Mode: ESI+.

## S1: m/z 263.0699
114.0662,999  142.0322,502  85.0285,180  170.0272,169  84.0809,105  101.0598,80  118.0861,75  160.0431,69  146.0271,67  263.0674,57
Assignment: Small ions: 118.0861 C5H12NO2+, 101.0598 C5H9O2+, 85.0285 C4H5O2+, 84.0809 C5H10N+. Retention time: 29 s.

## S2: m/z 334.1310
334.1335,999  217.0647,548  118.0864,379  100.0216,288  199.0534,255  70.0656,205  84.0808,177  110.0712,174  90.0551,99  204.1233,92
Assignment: Small ions: 118.0864 C5H12NO2+, 110.0712 C5H8N3+, 90.0551 C3H8NO2+, 84.0808 C5H10N+, 70.0656 C4H8N+. Often a marker: 110.0712 (histidine immonium), 84.0808 (lysine or pipecolate immonium), 70.0656 (proline immonium); isomers are possible. Retention time: 30 s.

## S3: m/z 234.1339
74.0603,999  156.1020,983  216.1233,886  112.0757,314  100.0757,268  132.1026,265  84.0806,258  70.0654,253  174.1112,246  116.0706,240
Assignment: Losses from the precursor: H2O to 216.1233. Formula candidates: C10H20NO5+ (58% of fragment height). If right, neutral C10H19NO5, [M+H]+. Under C10H20NO5+: main product ions: 216.1233 C10H18NO4+, 156.1020 C8H14NO2+, 132.1026 C6H14NO2+, 116.0706 C5H10NO2+, 112.0757 C6H10NO+, 100.0757 C5H10NO+, 84.0806 C5H10N+, 74.0603 C3H8NO+, 70.0654 C4H8N+. Retention time: 35 s.

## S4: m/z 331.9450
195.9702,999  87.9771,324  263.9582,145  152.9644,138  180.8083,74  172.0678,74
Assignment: Likely inorganic or metal-containing ion. Retention time: 674 s.

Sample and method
Sample origin: Rattus
Mass spectrometer: Q Exactive
Preparation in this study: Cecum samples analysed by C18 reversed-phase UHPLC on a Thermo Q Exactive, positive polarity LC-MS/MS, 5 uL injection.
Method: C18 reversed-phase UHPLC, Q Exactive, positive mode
Material: cecum
Data set: SEED - Rat Cecum
